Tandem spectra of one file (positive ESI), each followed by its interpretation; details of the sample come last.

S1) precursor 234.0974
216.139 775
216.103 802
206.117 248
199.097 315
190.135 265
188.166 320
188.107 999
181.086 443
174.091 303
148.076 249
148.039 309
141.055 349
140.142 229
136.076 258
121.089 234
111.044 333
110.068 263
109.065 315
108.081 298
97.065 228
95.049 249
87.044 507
Small ions: 141.055 C7H9O3+, 111.044 C6H7O2+, 97.065 C6H9O+, 95.049 C6H7O+, 87.044 C4H7O2+. Formula: undetermined. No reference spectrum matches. Retention time: 62 s.

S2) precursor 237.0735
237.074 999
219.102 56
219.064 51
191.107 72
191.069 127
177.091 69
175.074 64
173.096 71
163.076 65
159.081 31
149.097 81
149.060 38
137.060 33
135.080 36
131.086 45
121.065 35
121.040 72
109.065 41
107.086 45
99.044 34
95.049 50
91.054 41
Ion C10H14NaO5+, likely [M+Na]+ of C10H14O5; structure open. Retention time: 71 s.
Peaks: 91.054 C7H7+ loss of C3H7NaO5 | 95.049 C6H7O+ loss of C4H7NaO4 | 99.044 C5H7O2+ loss of C5H7NaO3 | 107.086 C8H11+ loss of C2H3NaO5 | 109.065 C7H9O+ loss of C3H5NaO4 | 121.065 C8H9O+ loss of C2H5NaO4 | 135.080 C9H11O+ loss of CH3NaO4 | 137.060 C8H9O2+ loss of C2H5NaO3 | 149.060 C9H9O2+ loss of CH5NaO3 | 163.076 C10H11O2+ loss of H3NaO3 | 219.064 C10H12NaO4+ loss of H2O | 237.074 precursor

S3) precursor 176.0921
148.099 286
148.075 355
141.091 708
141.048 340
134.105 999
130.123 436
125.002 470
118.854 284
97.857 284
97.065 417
Best ion formula, uncertain: C7H14NO4+. Retention time: 60 s.

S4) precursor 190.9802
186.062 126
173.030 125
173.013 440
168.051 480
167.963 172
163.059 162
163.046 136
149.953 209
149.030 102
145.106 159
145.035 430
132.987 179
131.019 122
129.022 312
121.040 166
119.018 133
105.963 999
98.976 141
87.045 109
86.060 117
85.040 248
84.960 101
Formula: undetermined. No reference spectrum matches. Retention time: 26 s.

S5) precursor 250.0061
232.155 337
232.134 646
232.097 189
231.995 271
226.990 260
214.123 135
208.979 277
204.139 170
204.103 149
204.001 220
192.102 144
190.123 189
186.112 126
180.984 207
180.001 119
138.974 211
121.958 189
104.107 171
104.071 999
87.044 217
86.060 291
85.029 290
Mass differences fit H2O to 231.995, CH2O2 to 204.001. Formula: undetermined. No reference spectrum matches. Retention time: 27 s.

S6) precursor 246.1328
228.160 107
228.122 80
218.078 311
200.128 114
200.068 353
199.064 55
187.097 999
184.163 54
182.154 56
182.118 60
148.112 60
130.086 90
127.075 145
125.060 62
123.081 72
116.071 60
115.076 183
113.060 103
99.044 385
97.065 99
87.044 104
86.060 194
Small ions: 148.112 C10H14N+, 130.086 C6H12NO2+, 127.075 C7H11O2+, 125.060 C7H9O2+, 116.071 C5H10NO2+, 115.076 C6H11O2+, 113.060 C6H9O2+, 99.044 C5H7O2+, 97.065 C6H9O+, 87.044 C4H7O2+, 86.060 C4H8NO+. Formula: undetermined. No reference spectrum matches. Retention time: 49 s.

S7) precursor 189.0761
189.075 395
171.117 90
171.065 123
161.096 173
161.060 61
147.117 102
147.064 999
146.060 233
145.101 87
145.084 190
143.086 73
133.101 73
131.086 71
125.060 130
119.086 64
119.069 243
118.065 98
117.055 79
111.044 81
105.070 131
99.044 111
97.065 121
Composition C8H13O5+; not identified further. This ion alone may not settle the call. Retention time: 60 s.

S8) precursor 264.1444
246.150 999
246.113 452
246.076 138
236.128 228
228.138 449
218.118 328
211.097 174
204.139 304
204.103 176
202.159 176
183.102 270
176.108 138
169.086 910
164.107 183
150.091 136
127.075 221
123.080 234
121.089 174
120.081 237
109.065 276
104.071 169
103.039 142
Best ion formula, uncertain: C11H22NO6+. Retention time: 38 s.

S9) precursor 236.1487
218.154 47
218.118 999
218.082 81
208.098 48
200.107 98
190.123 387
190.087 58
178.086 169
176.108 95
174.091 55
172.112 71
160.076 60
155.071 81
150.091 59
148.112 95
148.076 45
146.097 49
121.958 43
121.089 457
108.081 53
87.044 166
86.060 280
Best ion formula, uncertain: C10H22NO5+. This scan alone may not settle the call. Retention time: 33 s.

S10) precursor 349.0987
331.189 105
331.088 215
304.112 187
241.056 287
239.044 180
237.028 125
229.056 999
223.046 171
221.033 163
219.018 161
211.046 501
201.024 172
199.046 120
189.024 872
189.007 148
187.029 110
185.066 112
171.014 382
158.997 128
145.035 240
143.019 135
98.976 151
Mass differences fit H2O to 331.088. Ranked ion formulas (unconfirmed): C11H17N4O9+, score 0.08. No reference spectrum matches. Retention time: 27 s.

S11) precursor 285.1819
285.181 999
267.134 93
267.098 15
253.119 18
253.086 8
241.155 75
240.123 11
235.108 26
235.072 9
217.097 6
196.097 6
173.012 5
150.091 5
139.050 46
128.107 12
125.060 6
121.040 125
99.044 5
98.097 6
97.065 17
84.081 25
Small ions: 139.050 C6H7N2O2+, 128.107 C7H14NO+, 97.065 C6H9O+, 84.081 C5H10N+. Formula: undetermined. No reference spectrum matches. Retention time: 30 s.

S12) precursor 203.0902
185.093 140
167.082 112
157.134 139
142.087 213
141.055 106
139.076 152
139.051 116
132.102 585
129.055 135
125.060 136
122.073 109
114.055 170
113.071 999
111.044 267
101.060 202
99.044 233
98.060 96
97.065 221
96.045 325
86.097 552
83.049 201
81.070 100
Small ions: 142.087 C7H12NO2+, 141.055 C7H9O3+, 139.076 C8H11O2+, 129.055 C6H9O3+, 125.060 C7H9O2+, 113.071 C5H9N2O+, 111.044 C6H7O2+, 101.060 C5H9O2+, 99.044 C5H7O2+, 98.060 C5H8NO+, 97.065 C6H9O+, 96.045 C5H6NO+, 83.049 C5H7O+, 81.070 C6H9+. Formula: undetermined. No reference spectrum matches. Retention time: 36 s.

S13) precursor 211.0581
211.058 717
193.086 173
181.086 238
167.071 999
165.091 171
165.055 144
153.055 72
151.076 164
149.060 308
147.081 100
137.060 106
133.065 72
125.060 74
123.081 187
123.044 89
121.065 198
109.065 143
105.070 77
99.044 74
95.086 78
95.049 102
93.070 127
Composition C8H12NaO5+; not identified further. This ion alone may not settle the call. Retention time: 46 s.

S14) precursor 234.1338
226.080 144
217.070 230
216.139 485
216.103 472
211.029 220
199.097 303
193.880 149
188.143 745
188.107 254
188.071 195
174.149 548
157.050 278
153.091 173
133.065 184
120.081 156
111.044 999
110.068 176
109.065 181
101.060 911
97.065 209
Composition C10H20NO5+; not identified further. This scan alone may not settle the call. Retention time: 79 s.
Peaks: 97.065 C6H9O+ loss of C4H11NO4 | 101.060 C5H9O2+ loss of C5H11NO3 | 109.065 C7H9O+ loss of C3H11NO4 | 111.044 C6H7O2+ loss of C4H13NO3 | 120.081 C8H10N+ loss of C2H10O5 | 133.065 C9H9O+ loss of CH11NO4 | 153.091 C9H13O2+ loss of CH7NO3 | 157.050 C7H9O4+ loss of C3H11NO | 199.097 C10H15O4+ loss of H2O + NH3

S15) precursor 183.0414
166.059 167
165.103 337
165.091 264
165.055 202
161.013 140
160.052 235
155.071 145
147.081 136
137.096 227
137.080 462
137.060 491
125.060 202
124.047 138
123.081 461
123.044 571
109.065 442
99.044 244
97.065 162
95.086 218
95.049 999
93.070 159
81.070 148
Small ions: 99.044 C5H7O2+, 95.049 C6H7O+. Formula: undetermined. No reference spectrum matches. Retention time: 28 s.

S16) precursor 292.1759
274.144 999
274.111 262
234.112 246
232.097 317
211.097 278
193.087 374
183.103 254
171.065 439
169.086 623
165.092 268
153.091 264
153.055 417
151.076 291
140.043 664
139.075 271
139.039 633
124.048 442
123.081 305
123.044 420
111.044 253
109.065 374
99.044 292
Composition C13H26NO6+; not identified further. This scan alone may not settle the call. Retention time: 46 s.

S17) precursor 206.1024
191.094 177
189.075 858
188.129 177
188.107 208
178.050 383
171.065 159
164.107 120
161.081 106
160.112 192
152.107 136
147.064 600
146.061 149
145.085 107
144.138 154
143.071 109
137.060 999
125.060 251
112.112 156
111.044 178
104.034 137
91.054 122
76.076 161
Best ion formula, uncertain: C8H16NO5+. Retention time: 58 s.

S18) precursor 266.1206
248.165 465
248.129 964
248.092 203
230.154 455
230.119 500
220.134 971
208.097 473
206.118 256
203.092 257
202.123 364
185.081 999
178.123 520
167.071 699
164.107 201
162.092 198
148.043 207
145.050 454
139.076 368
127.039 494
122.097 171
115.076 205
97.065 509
Small ions: 164.107 C10H14NO+, 122.097 C8H12N+, 115.076 C6H11O2+, 97.065 C6H9O+. Formula: undetermined. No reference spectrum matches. Retention time: 33 s.

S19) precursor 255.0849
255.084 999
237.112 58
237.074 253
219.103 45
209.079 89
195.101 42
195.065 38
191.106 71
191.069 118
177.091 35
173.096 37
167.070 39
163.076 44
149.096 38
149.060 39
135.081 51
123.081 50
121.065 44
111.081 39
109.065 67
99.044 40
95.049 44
Ion C10H16NaO6+, likely [M+Na]+ of C10H16O6; structure open. Retention time: 72 s.
Peaks: 95.049 C6H7O+ loss of C4H9NaO5 | 99.044 C5H7O2+ loss of C5H9NaO4 | 109.065 C7H9O+ loss of C3H7NaO5 | 111.081 C7H11O+ loss of C3H5NaO5 | 121.065 C8H9O+ loss of C2H7NaO5 | 135.081 C9H11O+ loss of CH5NaO5 | 149.060 C9H9O2+ loss of CH7NaO4 | 163.076 C10H11O2+ loss of H5NaO4 | 167.070 C9H11O3+ loss of CH5NaO3 | 191.069 C9H12NaO3+ loss of CH2O2 + H2O | 195.065 C10H11O4+ loss of H5NaO2 | 209.079 C9H14NaO4+ loss of CH2O2 | 237.074 C10H14NaO5+ loss of H2O | 255.084 precursor

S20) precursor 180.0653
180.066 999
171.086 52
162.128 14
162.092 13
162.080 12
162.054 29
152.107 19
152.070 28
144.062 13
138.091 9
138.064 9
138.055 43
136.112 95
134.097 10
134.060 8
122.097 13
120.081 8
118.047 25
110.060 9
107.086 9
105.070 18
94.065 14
Mass differences fit H2O to 162.054, CO to 152.070, C2H2O to 138.055, C3H2O3 to 94.065. Small ions: 138.055 C7H8NO2+, 134.060 C8H8NO+, 120.081 C8H10N+, 110.060 C6H8NO+, 105.070 C8H9+, 94.065 C6H8N+. Formula: undetermined. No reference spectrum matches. Retention time: 55 s.

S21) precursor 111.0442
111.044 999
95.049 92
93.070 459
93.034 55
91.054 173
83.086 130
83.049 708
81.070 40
Ion C6H7O2+, likely [M+H]+ of C6H6O2; structure open. Retention time: 30 s.

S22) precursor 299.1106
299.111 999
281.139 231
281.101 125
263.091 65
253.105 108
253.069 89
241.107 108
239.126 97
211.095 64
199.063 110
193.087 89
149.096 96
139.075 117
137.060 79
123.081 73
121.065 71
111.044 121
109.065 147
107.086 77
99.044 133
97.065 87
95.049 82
Best ion formula, uncertain: C12H20NaO7+. Retention time: 56 s.
Peaks: 95.049 C6H7O+ | 97.065 C6H9O+ | 99.044 C5H7O2+ | 107.086 C8H11+ loss of C4H9NaO7 | 109.065 C7H9O+ loss of C5H11NaO6 | 111.044 C6H7O2+ loss of C6H13NaO5 | 121.065 C8H9O+ loss of C4H11NaO6 | 137.060 C8H9O2+ loss of C4H11NaO5 | 139.075 C8H11O2+ loss of C4H9NaO5 | 149.096 C10H13O+ loss of C2H7NaO6 | 193.087 C11H13O3+ loss of CH7NaO4 | 211.095 C9H16NaO4+ loss of C3H4O3 | 241.107 C12H17O5+ loss of H3NaO2 | 253.069 C10H14NaO6+ loss of C2H6O | 253.105 C11H18NaO5+ loss of CH2O2 | 299.111 precursor

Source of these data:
Source given for the study: Homo sapiens
Acquired on: Q Exactive
Extract: ethanol
Setting: house
Material: surface swab
Dataset: Homechem LCMS data
Keywords: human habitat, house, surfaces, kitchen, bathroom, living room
